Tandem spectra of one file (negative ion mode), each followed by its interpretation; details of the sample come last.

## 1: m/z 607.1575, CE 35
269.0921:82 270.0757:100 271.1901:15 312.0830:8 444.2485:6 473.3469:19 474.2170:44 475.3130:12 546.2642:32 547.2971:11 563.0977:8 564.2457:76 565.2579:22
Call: Ion formula probably C28H29O15-. The selected precursor is its M+2 isotope peak. Retention time: 105.4 min.

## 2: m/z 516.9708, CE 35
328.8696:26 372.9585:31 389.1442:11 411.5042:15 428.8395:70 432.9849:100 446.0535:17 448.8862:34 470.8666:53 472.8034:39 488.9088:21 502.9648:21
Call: Likely inorganic or metal-containing ion. Confidence 0.65. The spectrum may be mixed. Retention time: 105.8 min.

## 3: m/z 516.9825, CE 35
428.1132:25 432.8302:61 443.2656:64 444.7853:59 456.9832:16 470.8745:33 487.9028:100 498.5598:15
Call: Likely inorganic or metal-containing ion. Confidence 0.65. The spectrum may be mixed. Retention time: 106.6 min.

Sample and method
Listed for the study as a whole: Petroselinum crispum, blank sample
Mass spectrometer: LTQ-FT (Thermo Fisher Scientific)
Run details: organism: Petroselinum crispum; treatment: cultivation shelf grown; cultivar: Paramount
Title: LC-MS analysis of parsley
Repository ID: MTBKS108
